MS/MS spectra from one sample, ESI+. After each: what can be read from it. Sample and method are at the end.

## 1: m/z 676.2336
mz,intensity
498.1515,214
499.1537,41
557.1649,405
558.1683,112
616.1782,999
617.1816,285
Candidate ion formulas, none certain: C25H42NO20+ (score 0.11, explains 93%). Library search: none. RT = 4.9 min

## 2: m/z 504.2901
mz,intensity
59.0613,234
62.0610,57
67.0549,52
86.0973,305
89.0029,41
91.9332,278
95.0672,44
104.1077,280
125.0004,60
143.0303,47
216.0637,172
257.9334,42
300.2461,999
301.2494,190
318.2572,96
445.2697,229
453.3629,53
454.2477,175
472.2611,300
By mass alone: 104.1077 C5H14NO+, 86.0973 C5H12N+, 67.0549 C5H7+, 62.0610 C2H8NO+, 59.0613 C2H7N2+. Possible markers: 104.1077 (choline), 86.0973 (leucine or isoleucine immonium). No formula scored well. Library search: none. RT = 4.4 min

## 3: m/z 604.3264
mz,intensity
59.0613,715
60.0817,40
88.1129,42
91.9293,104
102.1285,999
By mass alone: 102.1285 C6H16N+, 59.0613 C2H7N2+. No formula scored well. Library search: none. RT = 2.5 min

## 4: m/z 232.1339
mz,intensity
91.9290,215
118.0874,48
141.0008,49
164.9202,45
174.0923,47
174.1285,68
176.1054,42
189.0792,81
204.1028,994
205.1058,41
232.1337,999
Mass differences fit C2H4 to 204.1028. Likely formula C14H17NO2 ([M+H]+, ion C14H18NO2+). Estimated probability 0.78. RT = 9.5 min

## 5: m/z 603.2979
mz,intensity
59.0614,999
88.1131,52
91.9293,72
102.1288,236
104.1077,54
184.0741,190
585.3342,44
By mass alone: 104.1077 C5H14NO+, 102.1288 C6H16N+, 88.1131 C5H14N+, 59.0614 C2H7N2+. No formula scored well. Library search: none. RT = 2.7 min

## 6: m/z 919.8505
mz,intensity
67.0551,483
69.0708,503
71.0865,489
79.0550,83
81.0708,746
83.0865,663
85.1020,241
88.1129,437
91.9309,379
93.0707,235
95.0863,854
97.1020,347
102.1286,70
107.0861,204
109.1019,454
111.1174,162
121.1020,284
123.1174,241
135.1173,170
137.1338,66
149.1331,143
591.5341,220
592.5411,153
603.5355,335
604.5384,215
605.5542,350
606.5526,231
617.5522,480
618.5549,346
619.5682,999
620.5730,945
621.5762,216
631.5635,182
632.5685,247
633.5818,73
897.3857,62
Ion formula probably C57H111N2O6+. Another ion of the same compound would help confirm this. Estimated probability 0.83. RT = 17.3 min

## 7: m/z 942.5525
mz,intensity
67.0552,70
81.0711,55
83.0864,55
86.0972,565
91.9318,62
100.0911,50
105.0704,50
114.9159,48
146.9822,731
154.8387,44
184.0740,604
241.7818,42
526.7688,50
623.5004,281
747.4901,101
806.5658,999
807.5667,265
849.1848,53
By mass alone: 105.0704 C8H9+, 86.0972 C5H12N+, 83.0864 C6H11+, 81.0711 C6H9+, 67.0552 C5H7+. No formula scored well. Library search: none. RT = 12.7 min

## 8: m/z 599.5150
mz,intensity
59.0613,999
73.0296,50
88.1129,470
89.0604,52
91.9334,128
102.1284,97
By mass alone: 102.1284 C6H16N+, 89.0604 C4H9O2+, 88.1129 C5H14N+, 59.0613 C2H7N2+. Candidate ion formulas, none certain: C38H67N2O3+ (score 0.30, explains 67%). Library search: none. RT = 13.9 min

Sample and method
Species: Homo sapiens
Acquired on: Q-Exactive
Preparation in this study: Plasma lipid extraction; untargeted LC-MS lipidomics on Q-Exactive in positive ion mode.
Material: plasma
Clinical group: normal control
Method: positive mode LC-MS, Q-Exactive
Data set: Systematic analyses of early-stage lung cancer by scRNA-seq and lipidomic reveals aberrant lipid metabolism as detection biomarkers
